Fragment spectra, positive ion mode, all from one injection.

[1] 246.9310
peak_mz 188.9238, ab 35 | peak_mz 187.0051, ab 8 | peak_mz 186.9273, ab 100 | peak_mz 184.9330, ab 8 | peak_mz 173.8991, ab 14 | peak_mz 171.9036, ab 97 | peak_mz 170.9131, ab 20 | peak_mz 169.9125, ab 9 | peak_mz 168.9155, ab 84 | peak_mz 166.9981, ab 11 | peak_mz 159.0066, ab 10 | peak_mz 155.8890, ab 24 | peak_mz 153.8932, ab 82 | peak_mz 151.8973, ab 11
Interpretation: Likely inorganic or metal-containing ion. RT = 701 s

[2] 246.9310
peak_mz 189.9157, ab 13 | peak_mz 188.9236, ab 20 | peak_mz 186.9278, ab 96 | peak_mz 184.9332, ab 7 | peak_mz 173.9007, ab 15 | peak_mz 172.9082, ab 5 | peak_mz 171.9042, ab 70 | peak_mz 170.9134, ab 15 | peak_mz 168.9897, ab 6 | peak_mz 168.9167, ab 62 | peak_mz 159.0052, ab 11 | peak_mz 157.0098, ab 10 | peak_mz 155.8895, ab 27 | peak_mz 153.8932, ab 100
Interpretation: Likely inorganic or metal-containing ion. RT = 698 s

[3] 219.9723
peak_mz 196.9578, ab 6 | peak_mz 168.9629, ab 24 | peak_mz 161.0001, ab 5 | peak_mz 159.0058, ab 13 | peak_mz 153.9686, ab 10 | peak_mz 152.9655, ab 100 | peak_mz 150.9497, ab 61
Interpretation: Likely inorganic or metal-containing ion. RT = 684 s

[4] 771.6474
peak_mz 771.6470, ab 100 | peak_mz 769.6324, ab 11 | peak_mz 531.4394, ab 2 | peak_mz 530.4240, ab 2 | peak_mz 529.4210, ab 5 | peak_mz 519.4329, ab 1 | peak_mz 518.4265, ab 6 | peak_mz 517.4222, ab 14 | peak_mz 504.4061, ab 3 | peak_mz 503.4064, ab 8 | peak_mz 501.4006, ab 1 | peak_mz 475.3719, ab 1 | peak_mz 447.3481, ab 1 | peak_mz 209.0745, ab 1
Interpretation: Best ion formula, uncertain: C47H88NaO6+. RT = 657 s.
Peak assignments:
- m/z 529.4210 C32H58NaO4+
- m/z 531.4394 C34H59O4+
- m/z 771.6470 C47H88NaO6+ (precursor)

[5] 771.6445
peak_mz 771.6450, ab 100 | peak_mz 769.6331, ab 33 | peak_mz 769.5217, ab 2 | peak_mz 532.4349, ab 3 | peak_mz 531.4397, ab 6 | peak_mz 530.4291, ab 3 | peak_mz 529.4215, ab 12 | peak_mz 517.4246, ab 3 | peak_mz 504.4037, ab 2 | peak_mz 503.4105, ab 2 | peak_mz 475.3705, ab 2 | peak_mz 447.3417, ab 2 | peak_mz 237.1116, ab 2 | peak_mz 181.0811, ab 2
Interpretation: Best ion formula, uncertain: C47H88NaO6+. This scan alone may not settle the call. RT = 654 s

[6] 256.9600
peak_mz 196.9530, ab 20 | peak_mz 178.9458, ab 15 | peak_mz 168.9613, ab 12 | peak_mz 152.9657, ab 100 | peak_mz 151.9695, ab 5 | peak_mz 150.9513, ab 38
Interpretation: Likely inorganic or metal-containing ion. RT = 677 s

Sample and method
Acquired on: maXis
Method: LC-MS/MS, maXis Q-ToF, positive mode
Material: synthetic acyl ester mixture with fatty acid C15:1
Run type: standard
Project: Synthetic mixtures of acyl esters
MassIVE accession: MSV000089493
